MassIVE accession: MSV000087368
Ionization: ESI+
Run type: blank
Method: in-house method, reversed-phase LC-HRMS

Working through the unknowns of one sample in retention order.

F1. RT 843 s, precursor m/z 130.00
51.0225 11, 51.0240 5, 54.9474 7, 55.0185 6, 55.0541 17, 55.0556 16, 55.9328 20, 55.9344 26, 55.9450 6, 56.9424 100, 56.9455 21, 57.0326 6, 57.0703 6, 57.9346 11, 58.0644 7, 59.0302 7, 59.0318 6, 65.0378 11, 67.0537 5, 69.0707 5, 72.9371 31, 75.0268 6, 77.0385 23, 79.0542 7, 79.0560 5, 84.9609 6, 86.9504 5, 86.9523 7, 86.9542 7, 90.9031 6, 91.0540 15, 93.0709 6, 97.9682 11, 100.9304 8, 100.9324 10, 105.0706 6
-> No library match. No formula scored well.

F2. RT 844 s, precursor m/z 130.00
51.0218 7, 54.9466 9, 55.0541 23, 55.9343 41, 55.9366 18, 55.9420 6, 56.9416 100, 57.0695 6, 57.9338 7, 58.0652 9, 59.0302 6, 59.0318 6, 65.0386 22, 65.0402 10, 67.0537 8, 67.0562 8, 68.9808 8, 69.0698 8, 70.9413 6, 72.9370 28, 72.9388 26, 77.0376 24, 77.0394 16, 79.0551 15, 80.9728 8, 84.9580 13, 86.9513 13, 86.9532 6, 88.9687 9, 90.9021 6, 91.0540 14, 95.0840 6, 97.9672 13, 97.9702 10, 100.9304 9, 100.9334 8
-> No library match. No formula scored well.

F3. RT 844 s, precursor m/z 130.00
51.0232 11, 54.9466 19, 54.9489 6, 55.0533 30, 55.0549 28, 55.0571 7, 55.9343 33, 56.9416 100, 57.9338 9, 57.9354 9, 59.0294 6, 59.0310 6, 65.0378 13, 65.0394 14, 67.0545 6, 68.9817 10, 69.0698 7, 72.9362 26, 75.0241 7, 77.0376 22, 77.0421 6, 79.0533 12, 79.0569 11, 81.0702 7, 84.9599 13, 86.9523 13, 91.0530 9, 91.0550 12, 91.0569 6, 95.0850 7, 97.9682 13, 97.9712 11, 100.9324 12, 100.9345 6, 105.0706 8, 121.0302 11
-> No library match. No formula scored well.

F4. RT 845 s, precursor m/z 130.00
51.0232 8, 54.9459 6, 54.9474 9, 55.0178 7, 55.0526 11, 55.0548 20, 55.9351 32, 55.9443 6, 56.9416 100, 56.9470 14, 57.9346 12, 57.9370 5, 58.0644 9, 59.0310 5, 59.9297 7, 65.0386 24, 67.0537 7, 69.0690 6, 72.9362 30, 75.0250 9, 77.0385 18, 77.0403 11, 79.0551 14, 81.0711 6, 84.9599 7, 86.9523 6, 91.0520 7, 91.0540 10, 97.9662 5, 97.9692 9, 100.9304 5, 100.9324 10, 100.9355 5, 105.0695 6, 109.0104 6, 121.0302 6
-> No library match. No formula scored well.

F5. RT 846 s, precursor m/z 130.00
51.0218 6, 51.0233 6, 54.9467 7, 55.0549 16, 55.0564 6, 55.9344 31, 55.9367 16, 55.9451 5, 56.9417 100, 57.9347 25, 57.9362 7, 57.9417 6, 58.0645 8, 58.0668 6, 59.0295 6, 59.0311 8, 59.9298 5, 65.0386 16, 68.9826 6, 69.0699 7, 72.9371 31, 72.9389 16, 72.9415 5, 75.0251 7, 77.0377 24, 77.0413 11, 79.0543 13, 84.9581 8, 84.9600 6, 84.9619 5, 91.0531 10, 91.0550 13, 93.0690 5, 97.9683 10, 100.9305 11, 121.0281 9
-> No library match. No formula scored well.

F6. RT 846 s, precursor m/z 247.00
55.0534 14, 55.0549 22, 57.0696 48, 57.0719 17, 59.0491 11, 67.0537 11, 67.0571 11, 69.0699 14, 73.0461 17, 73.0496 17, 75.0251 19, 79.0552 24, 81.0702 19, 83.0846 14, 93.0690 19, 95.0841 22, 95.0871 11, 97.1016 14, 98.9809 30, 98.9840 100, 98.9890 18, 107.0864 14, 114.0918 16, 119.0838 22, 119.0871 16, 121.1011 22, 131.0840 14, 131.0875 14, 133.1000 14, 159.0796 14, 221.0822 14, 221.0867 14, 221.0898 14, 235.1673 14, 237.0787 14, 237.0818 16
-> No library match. No formula scored well.

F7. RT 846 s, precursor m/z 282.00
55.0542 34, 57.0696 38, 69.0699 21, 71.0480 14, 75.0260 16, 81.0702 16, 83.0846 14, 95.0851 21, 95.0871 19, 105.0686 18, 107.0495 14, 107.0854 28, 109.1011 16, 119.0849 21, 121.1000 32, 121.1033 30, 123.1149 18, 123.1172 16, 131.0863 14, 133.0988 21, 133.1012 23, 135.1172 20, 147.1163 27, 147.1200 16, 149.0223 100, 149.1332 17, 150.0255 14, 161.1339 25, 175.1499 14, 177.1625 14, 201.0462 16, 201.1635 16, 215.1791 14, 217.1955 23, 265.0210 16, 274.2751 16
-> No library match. No formula scored well. By mass alone: 81.0702 C6H9+, 69.0699 C5H9+, 57.0696 C4H9+, 55.0542 C4H7+.

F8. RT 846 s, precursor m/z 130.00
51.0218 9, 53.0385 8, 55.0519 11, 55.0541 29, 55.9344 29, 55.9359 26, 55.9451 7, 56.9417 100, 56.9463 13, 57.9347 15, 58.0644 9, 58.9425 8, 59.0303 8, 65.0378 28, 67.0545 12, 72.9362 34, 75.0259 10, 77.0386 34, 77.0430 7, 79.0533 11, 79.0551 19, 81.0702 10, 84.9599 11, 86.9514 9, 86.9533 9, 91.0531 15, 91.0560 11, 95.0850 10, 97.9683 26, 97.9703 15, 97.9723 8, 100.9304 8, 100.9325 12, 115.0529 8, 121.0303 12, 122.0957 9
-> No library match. No formula scored well.

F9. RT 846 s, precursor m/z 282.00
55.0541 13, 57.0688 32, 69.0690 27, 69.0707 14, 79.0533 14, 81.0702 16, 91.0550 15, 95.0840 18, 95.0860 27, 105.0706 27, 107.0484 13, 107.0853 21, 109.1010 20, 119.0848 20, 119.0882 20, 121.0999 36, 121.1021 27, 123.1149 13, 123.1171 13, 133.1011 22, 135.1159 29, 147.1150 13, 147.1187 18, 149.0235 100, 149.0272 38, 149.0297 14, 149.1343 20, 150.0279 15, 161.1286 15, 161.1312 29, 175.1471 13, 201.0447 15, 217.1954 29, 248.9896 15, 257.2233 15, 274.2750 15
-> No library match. No formula scored well. By mass alone: 81.0702 C6H9+, 55.0541 C4H7+.

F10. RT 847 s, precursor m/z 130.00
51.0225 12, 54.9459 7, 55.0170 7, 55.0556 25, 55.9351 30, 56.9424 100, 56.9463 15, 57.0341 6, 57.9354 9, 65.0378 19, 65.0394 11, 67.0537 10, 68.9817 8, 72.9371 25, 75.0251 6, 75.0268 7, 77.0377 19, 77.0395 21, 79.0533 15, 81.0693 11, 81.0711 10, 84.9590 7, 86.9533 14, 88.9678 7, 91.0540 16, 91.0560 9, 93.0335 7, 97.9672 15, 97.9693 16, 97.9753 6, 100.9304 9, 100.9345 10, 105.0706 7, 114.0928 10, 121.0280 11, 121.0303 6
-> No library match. No formula scored well.

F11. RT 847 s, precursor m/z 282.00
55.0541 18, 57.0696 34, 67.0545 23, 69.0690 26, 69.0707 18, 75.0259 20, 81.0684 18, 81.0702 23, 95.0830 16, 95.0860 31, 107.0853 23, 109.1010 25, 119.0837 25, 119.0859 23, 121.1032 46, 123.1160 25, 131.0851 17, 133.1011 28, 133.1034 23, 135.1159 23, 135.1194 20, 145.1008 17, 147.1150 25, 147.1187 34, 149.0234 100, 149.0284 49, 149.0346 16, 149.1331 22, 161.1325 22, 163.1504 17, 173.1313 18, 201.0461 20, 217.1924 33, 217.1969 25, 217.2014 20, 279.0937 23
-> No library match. No formula scored well. By mass alone: 81.0702 C6H9+, 67.0545 C5H7+, 57.0696 C4H9+, 55.0541 C4H7+.

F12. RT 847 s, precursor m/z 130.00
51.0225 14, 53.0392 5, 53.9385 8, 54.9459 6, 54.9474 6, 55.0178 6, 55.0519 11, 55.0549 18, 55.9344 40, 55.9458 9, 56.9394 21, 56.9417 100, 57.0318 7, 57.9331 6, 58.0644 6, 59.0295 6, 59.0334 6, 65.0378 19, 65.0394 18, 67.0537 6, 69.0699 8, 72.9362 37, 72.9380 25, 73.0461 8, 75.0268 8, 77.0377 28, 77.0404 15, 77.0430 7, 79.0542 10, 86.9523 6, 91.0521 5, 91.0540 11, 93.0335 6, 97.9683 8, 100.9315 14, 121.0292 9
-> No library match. No formula scored well.

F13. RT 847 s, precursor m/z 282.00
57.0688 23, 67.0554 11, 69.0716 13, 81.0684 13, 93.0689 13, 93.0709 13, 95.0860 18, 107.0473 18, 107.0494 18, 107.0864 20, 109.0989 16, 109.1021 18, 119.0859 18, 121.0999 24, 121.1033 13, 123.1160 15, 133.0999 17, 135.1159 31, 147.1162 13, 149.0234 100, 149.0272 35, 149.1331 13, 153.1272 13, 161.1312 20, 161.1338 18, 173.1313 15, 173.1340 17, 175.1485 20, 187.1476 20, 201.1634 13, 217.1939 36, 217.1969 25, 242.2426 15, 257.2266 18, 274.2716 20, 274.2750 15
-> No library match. No formula scored well.

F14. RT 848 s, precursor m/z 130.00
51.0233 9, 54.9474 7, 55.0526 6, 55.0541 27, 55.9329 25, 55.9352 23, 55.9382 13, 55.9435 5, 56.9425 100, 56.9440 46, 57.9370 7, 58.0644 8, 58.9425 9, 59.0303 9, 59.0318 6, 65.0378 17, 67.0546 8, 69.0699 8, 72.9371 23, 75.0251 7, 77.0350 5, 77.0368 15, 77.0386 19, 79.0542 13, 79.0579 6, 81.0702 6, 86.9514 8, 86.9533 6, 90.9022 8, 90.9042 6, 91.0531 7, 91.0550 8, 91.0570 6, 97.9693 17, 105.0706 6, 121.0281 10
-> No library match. No formula scored well.

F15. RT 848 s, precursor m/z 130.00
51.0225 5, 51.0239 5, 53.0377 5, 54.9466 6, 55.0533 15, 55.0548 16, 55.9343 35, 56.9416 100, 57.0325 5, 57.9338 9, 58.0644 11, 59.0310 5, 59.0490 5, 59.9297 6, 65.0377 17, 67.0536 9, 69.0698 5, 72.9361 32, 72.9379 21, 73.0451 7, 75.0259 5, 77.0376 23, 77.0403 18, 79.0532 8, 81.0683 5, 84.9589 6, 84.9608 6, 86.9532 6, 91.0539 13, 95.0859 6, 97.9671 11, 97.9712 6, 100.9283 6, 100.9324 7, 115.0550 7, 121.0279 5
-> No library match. No formula scored well.

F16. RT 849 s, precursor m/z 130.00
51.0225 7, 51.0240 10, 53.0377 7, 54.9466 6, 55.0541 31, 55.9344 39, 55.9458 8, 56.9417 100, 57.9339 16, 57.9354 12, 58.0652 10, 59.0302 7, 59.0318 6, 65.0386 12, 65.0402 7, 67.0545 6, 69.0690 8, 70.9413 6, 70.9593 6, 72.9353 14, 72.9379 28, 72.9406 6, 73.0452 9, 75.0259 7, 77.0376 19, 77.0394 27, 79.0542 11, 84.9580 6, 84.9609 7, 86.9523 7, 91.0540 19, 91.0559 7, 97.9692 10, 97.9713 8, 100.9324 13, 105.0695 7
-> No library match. No formula scored well.
